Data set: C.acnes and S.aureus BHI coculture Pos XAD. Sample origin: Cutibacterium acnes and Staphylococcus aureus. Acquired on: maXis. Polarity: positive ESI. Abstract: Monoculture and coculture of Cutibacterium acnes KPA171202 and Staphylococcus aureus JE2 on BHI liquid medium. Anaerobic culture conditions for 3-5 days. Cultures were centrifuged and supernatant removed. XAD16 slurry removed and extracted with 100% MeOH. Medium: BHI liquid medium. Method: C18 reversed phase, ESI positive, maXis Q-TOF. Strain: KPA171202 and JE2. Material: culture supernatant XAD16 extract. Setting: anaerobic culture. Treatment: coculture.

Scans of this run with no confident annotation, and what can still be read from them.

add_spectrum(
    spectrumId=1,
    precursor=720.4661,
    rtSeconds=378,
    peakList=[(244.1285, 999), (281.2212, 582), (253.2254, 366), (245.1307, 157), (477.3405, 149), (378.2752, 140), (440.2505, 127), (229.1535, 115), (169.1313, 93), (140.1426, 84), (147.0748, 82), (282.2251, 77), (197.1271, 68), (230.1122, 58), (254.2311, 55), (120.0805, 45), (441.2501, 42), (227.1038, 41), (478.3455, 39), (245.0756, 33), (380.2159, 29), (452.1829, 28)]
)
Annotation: By mass alone: 147.0748 C5H11N2O3+, 140.1426 C9H18N+.

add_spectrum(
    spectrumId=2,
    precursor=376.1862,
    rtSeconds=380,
    peakList=[(170.0594, 999, "C11H8NO+"), (141.1008, 713, "C7H13N2O+"), (211.1065, 678, "C10H15N2O3+"), (120.0796, 344, "C8H10N+"), (169.0958, 146, "C8H13N2O2+"), (215.0793, 77, "C12H11N2O2+"), (175.0858, 74, "C10H11N2O+"), (171.0617, 63), (245.1024, 56), (149.0555, 55, "C4H9N2O4+"), (166.0827, 53), (169.0775, 51), (183.1128, 47), (142.0605, 45, "C5H8N3O2+"), (130.0654, 44), (226.1128, 43), (113.1052, 42), (176.1193, 41), (257.1010, 41), (374.1603, 38), (156.0778, 35), (146.0895, 33)]
)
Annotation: C19H26N3O5+; most likely C19H25N3O5 as [M+H]+. No structure assigned.
Chance of each structure for C19H25N3O5 [M+H]+: CC(C)CC1NC(=O)C(CC(=O)NC(Cc2ccccc2)C(=O)O)NC1=O (in silico) (0.16); other (0.84)

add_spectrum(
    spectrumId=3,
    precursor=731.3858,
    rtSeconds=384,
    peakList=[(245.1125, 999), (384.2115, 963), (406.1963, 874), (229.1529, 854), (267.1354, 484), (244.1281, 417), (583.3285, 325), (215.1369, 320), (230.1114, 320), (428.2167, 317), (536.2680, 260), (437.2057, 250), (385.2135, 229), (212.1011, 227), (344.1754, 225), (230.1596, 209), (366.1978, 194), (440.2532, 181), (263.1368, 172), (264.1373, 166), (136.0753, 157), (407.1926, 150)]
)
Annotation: By mass alone: 136.0753 C8H10NO+.

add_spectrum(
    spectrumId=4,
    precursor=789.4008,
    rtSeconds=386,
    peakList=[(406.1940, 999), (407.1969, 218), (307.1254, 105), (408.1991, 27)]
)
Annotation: Best ion formula, uncertain: C36H58N6NaO12+.

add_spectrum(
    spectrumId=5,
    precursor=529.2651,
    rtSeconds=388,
    peakList=[(255.1123, 999, "C15H15N2O2+"), (227.1172, 925, "C14H15N2O+"), (283.1072, 255, "C16H15N2O3+"), (256.1160, 174), (228.1198, 150), (229.1536, 119, "C11H21N2O3+"), (130.0633, 77, "C9H8N+"), (284.1111, 67), (183.1485, 24), (230.1568, 24)]
)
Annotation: Best ion formula, uncertain: C27H37N4O7+. Another ion of the same compound would help confirm this.

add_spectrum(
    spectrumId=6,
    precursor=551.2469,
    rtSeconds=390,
    peakList=[(551.2463, 999, "C27H36N4NaO7+ (precursor)"), (438.1636, 705), (420.1571, 534, "C17H25N4NaO7+•"), (533.2318, 448, "C27H34N4NaO6+"), (229.1514, 420, "C9H22N2NaO3+"), (244.1288, 380), (439.1607, 321), (251.1339, 317), (305.0867, 310), (548.2816, 225), (323.1042, 213), (341.1121, 197), (227.1034, 194, "C13H16NaO2+"), (183.1478, 192, "C10H19N2O+"), (147.0742, 156), (534.2412, 139, "C27H35N4NaO6+•"), (392.1538, 138, "C20H23N3NaO4+"), (213.0813, 134, "C4H13N4O6+"), (120.0767, 127), (284.1039, 126), (295.1081, 121), (130.0624, 120, "C7H9NNa+")]
)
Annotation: C27H36N4NaO7+; most likely C27H36N4O7 as [M+Na]+. No structure assigned. This scan alone may not settle the call.

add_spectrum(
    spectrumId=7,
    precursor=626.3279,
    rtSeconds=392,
    peakList=[(273.1343, 999), (301.1292, 607), (183.1478, 548, "C10H19N2O+"), (211.1431, 393, "C11H19N2O2+"), (274.1362, 211), (206.0557, 176), (623.0322, 155), (229.1548, 123, "C14H19N3+•"), (398.1813, 120), (326.2038, 102), (302.1336, 86), (624.0391, 79), (116.0679, 73), (212.1458, 58), (245.1121, 56), (184.1519, 49), (284.1226, 31), (178.0596, 30), (244.1282, 28), (399.1884, 24), (136.0722, 22), (188.0465, 21)]
)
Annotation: C31H44N7O7+; most likely C31H43N7O7 as [M+H]+. No structure assigned.

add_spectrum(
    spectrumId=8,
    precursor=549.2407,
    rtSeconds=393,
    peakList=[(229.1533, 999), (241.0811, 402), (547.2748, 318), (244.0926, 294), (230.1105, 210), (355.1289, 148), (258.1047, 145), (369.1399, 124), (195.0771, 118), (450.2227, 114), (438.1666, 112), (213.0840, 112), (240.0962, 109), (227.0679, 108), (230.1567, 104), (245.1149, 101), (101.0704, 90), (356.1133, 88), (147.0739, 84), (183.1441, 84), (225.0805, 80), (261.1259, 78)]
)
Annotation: By mass alone: 101.0704 C4H9N2O+.
